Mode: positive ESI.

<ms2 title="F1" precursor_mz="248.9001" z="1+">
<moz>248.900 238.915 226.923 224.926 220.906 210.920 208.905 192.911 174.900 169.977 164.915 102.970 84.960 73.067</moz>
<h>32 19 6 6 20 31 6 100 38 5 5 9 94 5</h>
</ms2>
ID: Reads as inorganic or metal-containing ion. Retention 0.1 min.

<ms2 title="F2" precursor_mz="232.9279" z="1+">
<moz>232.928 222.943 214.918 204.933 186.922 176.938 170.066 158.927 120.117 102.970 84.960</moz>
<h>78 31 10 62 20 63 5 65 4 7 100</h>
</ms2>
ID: Reads as inorganic or metal-containing ion. Retention 0.1 min.

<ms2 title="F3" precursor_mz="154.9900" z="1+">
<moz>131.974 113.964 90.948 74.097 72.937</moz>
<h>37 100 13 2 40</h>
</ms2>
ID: Reads as inorganic or metal-containing ion. Retention 0.1 min.

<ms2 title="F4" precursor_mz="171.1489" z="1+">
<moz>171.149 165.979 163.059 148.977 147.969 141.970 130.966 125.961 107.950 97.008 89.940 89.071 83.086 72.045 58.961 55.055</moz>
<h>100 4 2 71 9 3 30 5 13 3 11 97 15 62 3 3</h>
<ion>"C9H19N2O+ (precursor)" "" "" "" "" "" "" "" "" "" "" "C3H9N2O+ loss of C6H10" "C6H11+ loss of C3H8N2O" "C3H6NO+ loss of C6H13N" "" ""</ion>
</ms2>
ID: Tentatively 3-Cyclohexyl-1,1-dimethylurea, CN(C)C(=O)NC1CCCCC1 (C9H18N2O, [M+H]+). Retention 0.1 min.
Ranked candidates for C9H18N2O [M+H]+: 3-Cyclohexyl-1,1-dimethylurea, CN(C)C(=O)NC1CCCCC1, p=59% | something else, p=41%

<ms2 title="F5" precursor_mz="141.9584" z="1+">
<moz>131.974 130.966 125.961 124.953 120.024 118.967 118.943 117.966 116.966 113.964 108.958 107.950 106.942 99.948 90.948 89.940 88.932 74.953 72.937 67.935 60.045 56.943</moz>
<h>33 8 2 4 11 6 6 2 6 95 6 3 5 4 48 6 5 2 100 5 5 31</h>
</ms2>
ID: Reads as inorganic or metal-containing ion. Retention 0.1 min.

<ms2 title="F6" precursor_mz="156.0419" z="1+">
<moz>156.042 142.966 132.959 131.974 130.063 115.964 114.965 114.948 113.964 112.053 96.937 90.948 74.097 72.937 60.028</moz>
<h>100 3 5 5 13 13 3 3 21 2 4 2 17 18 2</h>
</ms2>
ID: Reads as inorganic or metal-containing ion. This scan alone may not settle the call. Retention 0.2 min.

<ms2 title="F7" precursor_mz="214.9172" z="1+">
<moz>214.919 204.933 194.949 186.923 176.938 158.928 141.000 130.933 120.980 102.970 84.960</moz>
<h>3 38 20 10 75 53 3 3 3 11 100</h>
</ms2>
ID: Reads as inorganic or metal-containing ion. Retention 0.2 min.

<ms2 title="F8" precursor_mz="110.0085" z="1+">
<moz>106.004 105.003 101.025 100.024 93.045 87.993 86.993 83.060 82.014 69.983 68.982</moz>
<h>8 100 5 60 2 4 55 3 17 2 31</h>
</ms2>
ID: Probably not a sample metabolite as such: magnesium adduct ion, MgC3H4NO2+. Retention 0.2 min.

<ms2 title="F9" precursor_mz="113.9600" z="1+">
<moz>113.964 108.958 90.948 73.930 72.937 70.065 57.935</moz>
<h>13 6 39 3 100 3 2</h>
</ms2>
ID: Reads as inorganic or metal-containing ion. Retention 0.2 min.

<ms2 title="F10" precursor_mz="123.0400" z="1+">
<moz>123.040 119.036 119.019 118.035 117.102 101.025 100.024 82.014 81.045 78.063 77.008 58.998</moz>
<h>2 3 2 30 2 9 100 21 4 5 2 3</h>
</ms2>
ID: Probably not a sample metabolite as such: magnesium adduct ion, MgC4H7N2O+. Retention 0.2 min.

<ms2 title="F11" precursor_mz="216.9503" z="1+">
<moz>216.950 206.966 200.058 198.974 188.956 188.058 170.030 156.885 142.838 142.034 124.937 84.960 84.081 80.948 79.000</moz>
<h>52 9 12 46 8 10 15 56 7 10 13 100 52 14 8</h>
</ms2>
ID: Reads as inorganic or metal-containing ion. This scan alone may not settle the call. Retention 0.2 min.

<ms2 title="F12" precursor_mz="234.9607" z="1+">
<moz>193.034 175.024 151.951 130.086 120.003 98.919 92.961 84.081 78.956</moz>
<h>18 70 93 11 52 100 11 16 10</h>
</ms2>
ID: Reads as inorganic or metal-containing ion. This scan alone may not settle the call. Retention 0.2 min.

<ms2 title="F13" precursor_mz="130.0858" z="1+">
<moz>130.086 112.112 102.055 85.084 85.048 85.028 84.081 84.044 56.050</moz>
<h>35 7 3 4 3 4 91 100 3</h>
<ion>"C6H12NO2+ (precursor)" "" "" "" "" "C4H5O2+ loss of C2H7N" "C5H10N+ loss of CH2O2" "C4H6NO+ loss of C2H6O" ""</ion>
</ms2>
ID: Tentatively Pipecolic acid, O=C(O)C1CCCCN1 (C6H11NO2, [M+H]+). Retention 0.2 min.
Ranked candidates for C6H11NO2 [M+H]+: Pipecolic acid, O=C(O)C1CCCCN1, p=70% | something else, p=30%

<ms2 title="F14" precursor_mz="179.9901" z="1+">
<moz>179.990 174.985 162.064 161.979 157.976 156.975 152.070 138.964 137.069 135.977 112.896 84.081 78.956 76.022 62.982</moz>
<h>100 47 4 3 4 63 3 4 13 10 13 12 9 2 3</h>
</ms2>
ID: Reads as inorganic or metal-containing ion. Retention 0.2 min.

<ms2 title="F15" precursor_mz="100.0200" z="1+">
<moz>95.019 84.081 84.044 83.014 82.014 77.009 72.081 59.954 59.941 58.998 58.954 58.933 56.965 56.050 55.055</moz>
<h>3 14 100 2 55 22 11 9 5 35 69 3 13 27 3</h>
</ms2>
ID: No formula scored well. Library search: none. Retention 0.2 min.

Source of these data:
Source: Mus musculus
Mass spectrometer: Q Exactive
Preparation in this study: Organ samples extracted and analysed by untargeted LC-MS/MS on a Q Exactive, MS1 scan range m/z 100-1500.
Sex: female
Dataset: ABX 3D Mouse Plates 22-28
Keywords: 3DMouse
MassIVE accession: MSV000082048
